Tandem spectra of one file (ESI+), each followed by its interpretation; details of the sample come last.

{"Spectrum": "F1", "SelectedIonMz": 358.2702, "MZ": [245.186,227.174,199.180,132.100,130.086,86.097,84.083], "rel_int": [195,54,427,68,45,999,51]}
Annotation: Ion C18H36N3O4+, likely [M+H]+ of C18H35N3O4; structure open. Retention time: 4.1 min.
Chance of each structure for C18H35N3O4 [M+H]+: Leu-leu-leu, CC(C)CC(N)C(=O)NC(CC(C)C)C(=O)NC(CC(C)C)C(=O)O, p=0.15; Ile-Ile-Ile, CCC(C)C(N)C(=O)NC(C(=O)NC(C(=O)O)C(C)CC)C(C)CC, p=0.04; other, p=0.81
Peak assignments: 86.097 C5H12N+; 130.086 C6H12NO2+; 199.180 C11H23N2O+ loss of C7H13NO3; 245.186 C12H25N2O3+ loss of C6H11NO

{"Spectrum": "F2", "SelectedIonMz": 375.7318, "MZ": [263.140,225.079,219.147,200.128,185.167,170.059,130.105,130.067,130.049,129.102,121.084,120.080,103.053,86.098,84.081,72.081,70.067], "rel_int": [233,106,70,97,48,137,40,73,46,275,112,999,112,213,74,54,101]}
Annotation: Low-mass fragments fit 84.081 C5H10N+, 72.081 C4H10N+. No formula scored well. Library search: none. Retention time: 4.2 min.

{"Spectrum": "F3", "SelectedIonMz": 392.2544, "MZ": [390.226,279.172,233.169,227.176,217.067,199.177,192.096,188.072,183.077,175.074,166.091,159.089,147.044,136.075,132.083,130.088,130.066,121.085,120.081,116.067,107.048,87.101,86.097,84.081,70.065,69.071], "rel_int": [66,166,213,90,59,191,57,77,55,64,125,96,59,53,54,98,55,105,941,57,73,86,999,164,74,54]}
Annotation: Tentatively Leu-Ile-Phe, CCC(C)C(NC(=O)C(N)CC(C)C)C(=O)NC(Cc1ccccc1)C(=O)O or a related isomer (C21H33N3O4, [M+H]+). Retention time: 4.3 min.
Chance of each structure for C21H33N3O4 [M+H]+: Leu-Leu-Phe, CC(C)CC(N)C(=O)NC(CC(C)C)C(=O)NC(Cc1ccccc1)C(=O)O, p=0.23; Ile-Leu-Phe, CCC(C)C(N)C(=O)NC(CC(C)C)C(=O)NC(Cc1ccccc1)C(=O)O, p=0.04; Leu-Ile-Phe, CCC(C)C(NC(=O)C(N)CC(C)C)C(=O)NC(Cc1ccccc1)C(=O)O, p=0.03; other, p=0.70
Peak assignments: 70.065 C4H8N+; 84.081 C5H10N+; 86.097 C5H12N+; 120.081 C8H10N+; 130.066 C9H8N+; 136.075 C8H10NO+; 147.044 C9H7O2+; 183.077 C8H11N2O3+; 188.072 C11H10NO2+; 227.176 C12H23N2O2+ loss of C9H11NO2

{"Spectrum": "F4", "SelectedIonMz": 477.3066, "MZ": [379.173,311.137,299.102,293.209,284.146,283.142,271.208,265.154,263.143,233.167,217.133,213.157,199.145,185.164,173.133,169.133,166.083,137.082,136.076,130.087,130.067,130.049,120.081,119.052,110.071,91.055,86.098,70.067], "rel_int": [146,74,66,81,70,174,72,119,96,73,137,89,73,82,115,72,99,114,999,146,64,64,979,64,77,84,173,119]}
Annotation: Ion C25H41N4O5+, likely [M+H]+ of C25H40N4O5; structure open. A better scan would help confirm this. Retention time: 4.3 min.
Chance of each structure for C25H40N4O5 [M+H]+: CC(C)CC(N)C(=O)NC(C(=O)NC(C(=O)NC(Cc1ccccc1)C(=O)O)C(C)C)C(C)C (in silico), p=0.07; CCC(C)C(N)C(=O)NC(C(=O)NC(C(=O)NC(Cc1ccccc1)C(=O)O)C(C)C)C(C)C (in silico), p=0.03; other, p=0.90
Peak assignments: 91.055 C7H7+; 110.071 C5H8N3+; 120.081 C8H10N+; 130.087 C6H12NO2+; 136.076 C8H10NO+; 169.133 C9H17N2O+; 173.133 C13H17+; 185.164 C10H21N2O+; 265.154 C14H21N2O3+; 283.142 C14H21NO5+•

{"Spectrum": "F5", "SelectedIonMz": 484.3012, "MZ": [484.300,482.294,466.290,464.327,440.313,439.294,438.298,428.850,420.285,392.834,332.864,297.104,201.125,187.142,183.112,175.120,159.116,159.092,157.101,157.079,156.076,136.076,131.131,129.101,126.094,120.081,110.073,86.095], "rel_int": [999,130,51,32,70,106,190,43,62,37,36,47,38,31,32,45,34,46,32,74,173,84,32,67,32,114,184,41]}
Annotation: Neutral losses: H2O to 466.290, CO2 to 440.313, CH2O2 + H2O to 420.285. Low-mass fragments fit 159.092 C10H11N2+, 157.101 C12H13+, 136.076 C8H10NO+, 120.081 C8H10N+. No formula scored well. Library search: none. Retention time: 4.4 min.

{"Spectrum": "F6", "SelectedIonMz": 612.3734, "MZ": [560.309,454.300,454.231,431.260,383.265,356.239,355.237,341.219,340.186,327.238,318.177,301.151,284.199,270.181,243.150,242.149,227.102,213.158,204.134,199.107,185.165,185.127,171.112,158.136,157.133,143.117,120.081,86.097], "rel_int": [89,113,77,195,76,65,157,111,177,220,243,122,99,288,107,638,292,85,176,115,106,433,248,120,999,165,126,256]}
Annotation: Low-mass fragments fit 157.133 C8H17N2O+, 86.097 C5H12N+. No formula scored well. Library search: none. Retention time: 4.4 min.

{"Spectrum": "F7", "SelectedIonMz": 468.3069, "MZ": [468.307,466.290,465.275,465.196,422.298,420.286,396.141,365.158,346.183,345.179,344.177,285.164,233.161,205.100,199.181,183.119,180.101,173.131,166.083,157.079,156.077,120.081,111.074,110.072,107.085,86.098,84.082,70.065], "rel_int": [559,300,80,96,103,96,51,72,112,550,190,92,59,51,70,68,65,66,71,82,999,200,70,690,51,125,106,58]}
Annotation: Ion C24H42N3O6+, likely [M+H]+ of C24H41N3O6; structure open. A better scan would help confirm this. Retention time: 4.5 min.
Chance of each structure for C24H41N3O6 [M+H]+: CCCCCCCCC1OOC(CCCCCCCC(=O)NC(Cc2cnc[nH]2)C(=O)O)O1 (in silico), p=0.13; other, p=0.87
Peak assignments: 70.065 C4H8N+; 107.085 C8H11+; 110.072 C5H8N3+; 120.081 C8H10N+; 156.077 C6H10N3O2+; 166.083 C4H12N3O4+; 199.181 C11H23N2O+; 420.286 C23H38N3O4+ loss of CH4O2; 468.307 C24H42N3O6+ precursor

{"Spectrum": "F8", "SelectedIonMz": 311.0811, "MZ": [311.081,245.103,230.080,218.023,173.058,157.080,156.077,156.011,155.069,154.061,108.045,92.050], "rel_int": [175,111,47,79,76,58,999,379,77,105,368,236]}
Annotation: Likely Sulfadimethoxine, COc1cc(NS(=O)(=O)c2ccc(N)cc2)nc(OC)n1 (C12H14N4O4S, [M+H]+). Class: Benzene and substituted derivatives. Retention time: 4.5 min.
Chance of each structure for C12H14N4O4S [M+H]+: Sulfadimethoxine, COc1cc(NS(=O)(=O)c2ccc(N)cc2)nc(OC)n1, p=0.79; sulphamoprine, COc1cc(OC)nc(NS(=O)(=O)c2ccc(N)cc2)n1, p=0.09; Sulfadoxine, COc1ncnc(NS(=O)(=O)c2ccc(N)cc2)c1OC, p=0.05; other, p=0.07
Peak assignments: 92.050 C6H6N+; 108.045 C6H6NO+; 154.061 C6H8N3O2+ loss of C6H7NO2S; 156.011 C6H6NO2S+ loss of C6H9N3O2; 156.077 C6H10N3O2+ loss of C6H5NO2S; 218.023 C6H8N3O4S+ loss of C6H7N; 245.103 C12H13N4O2+ loss of H2O2S; 311.081 C12H15N4O4S+ precursor

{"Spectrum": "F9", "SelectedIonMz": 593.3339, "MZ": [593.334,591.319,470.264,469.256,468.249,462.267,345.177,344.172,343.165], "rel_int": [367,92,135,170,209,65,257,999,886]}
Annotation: Ion C33H45N4O6+, likely [M+H]+ of C33H44N4O6; structure open. Class: Tetrapyrroles and derivatives. Retention time: 4.7 min.
Chance of each structure for C33H44N4O6 [M+H]+: CCC1=C(C)C(Cc2[nH]c(C=C3N=C(CC4NC(=O)C(C)C4CC)C(C)=C3CCC(=O)O)c(CCC(=O)O)c2C)NC1=O (in silico), p=0.16; other, p=0.84
Peak assignments: 343.165 C19H23N2O4+; 344.172 C19H24N2O4+•; 468.249 C26H34N3O5+ loss of C7H11NO; 469.256 C26H35N3O5+•; 470.264 C26H36N3O5+ loss of C7H9NO; 593.334 C33H45N4O6+ precursor

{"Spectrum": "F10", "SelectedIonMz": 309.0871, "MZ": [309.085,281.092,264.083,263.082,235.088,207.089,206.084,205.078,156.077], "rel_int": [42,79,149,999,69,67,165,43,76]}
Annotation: Likely Flazin, O=C(O)c1cc2c([nH]c3ccccc32)c(-c2ccc(CO)o2)n1 (C17H12N2O4, [M+H]+). Class: Harmala alkaloids. Retention time: 4.7 min.
Chance of each structure for C17H12N2O4 [M+H]+: Flazin, O=C(O)c1cc2c([nH]c3ccccc32)c(-c2ccc(CO)o2)n1, p=0.81; other, p=0.19
Peak assignments: 206.084 C14H10N2+•; 235.088 C15H11N2O+ loss of C2H2O3; 263.082 C16H11N2O2+ loss of CH2O2; 281.092 C16H13N2O3+ loss of CO; 309.085 C17H13N2O4+ precursor

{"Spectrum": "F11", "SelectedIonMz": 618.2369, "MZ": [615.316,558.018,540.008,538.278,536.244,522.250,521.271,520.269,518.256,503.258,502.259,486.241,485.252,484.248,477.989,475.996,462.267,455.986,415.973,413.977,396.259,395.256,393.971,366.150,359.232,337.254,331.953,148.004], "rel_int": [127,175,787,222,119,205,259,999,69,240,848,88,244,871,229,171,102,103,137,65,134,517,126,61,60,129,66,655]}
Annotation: Best ion formula, uncertain: C26H45NNaO10S2+. Retention time: 4.7 min.
Chance of each structure for C26H45NO10S2 [M+Na]+: 3-Sulfocholyltaurine, CC(CCC(=O)NCCS(=O)(=O)O)C1CCC2C3C(O)CC4CC(OS(=O)(=O)O)CCC4(C)C3CC(O)C12C, p=0.20; other, p=0.80
Peak assignments: 337.254 C19H38NaOS+; 520.269 C26H43NNaO6S+ loss of H2O4S; 522.250 C25H41NNaO7S+ loss of CH4O3S

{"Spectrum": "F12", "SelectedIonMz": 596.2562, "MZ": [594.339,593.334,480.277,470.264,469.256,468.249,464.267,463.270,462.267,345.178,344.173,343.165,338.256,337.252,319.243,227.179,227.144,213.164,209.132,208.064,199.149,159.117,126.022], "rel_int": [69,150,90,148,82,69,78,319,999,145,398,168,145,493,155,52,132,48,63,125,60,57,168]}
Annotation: Ion formula C26H46NO10S2+; adduct and structure open. Class: Steroids and steroid derivatives. Retention time: 4.8 min.
Peak assignments: 126.022 C2H8NO3S+; 159.117 C12H15+; 199.149 C15H19+; 208.064 C7H14NO4S+; 209.132 C16H17+; 213.164 C16H21+; 227.144 C16H19O+; 227.179 C17H23+; 319.243 C24H31+; 337.252 C24H33O+; 343.165 C17H29NO2S2+•; 344.173 C17H30NO2S2+; 464.267 C22H42NO7S+ loss of C4H4O3S

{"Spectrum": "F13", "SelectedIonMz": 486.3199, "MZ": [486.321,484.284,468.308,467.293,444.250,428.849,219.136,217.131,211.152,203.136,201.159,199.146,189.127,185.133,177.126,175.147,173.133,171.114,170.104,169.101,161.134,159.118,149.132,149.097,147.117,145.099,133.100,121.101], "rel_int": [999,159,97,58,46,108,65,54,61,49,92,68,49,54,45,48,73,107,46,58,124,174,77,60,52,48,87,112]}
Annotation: Best ion formula, uncertain: C29H44NO5+. A better scan would help confirm this. Retention time: 4.8 min.

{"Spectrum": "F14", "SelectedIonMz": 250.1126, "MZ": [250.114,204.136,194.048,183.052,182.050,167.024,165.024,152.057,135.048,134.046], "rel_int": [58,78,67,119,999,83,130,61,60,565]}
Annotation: Neutral losses: C5H8 to 182.050. Low-mass fragments fit 134.046 C5H4N5+. Ranked ion formulas (unconfirmed): C11H16N5S+, score 0.28. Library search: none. Retention time: 5.1 min.

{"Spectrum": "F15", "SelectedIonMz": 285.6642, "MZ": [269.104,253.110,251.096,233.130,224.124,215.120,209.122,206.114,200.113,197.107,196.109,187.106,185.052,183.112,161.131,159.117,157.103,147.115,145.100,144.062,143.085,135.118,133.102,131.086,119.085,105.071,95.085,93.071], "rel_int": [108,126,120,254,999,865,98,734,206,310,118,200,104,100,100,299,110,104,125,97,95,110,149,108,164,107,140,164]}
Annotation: No formula scored well. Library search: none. Retention time: 5.4 min.

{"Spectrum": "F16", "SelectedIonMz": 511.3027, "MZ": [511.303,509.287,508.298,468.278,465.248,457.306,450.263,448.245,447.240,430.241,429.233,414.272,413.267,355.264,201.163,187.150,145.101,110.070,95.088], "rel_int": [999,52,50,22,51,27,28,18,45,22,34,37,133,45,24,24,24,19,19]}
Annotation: Best ion formula, uncertain: C29H44NaO6+. Retention time: 5.4 min.

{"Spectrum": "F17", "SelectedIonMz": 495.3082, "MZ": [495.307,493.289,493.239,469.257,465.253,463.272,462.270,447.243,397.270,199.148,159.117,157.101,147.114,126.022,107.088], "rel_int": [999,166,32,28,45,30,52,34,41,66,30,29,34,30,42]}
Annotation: Ion formula C29H44NaO5+; adduct and structure open. Another ion of the same compound would help confirm this. Retention time: 5.7 min.

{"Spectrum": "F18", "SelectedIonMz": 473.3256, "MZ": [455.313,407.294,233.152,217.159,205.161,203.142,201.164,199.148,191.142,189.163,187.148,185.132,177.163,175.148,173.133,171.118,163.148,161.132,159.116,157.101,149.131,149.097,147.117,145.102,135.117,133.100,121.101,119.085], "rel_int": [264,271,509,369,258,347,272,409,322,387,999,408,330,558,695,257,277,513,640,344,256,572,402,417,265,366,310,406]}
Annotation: Ion C29H45O5+, likely [M+H]+ of C29H44O5; structure open. Retention time: 5.7 min.
Peak assignments: 119.085 C9H11+; 121.101 C9H13+; 135.117 C10H15+; 147.117 C11H15+; 157.101 C12H13+; 159.116 C12H15+; 161.132 C12H17+; 163.148 C12H19+; 173.133 C13H17+; 175.148 C13H19+; 185.132 C14H17+; 187.148 C14H19+; 199.148 C15H19+; 201.164 C15H21+; 217.159 C15H21O+; 407.294 C28H39O2+ loss of CH6O3

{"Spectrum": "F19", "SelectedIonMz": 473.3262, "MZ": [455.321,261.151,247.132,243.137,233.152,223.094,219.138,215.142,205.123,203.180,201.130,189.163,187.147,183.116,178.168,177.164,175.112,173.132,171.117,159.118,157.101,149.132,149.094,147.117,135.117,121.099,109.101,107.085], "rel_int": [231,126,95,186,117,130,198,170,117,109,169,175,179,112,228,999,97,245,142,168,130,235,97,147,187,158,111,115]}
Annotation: Ion C29H45O5+, likely [M+H]+ of C29H44O5; structure open. A better scan would help confirm this. Retention time: 6.4 min.
Peak assignments: 107.085 C8H11+; 109.101 C8H13+; 135.117 C10H15+; 147.117 C11H15+; 149.132 C11H17+; 157.101 C12H13+; 159.118 C12H15+; 171.117 C13H15+; 175.112 C12H15O+; 177.164 C13H21+; 183.116 C14H15+; 203.180 C15H23+; 205.123 C13H17O2+; 215.142 C15H19O+; 219.138 C14H19O2+

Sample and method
Organism: Mus musculus
MS platform: maXis
Preparation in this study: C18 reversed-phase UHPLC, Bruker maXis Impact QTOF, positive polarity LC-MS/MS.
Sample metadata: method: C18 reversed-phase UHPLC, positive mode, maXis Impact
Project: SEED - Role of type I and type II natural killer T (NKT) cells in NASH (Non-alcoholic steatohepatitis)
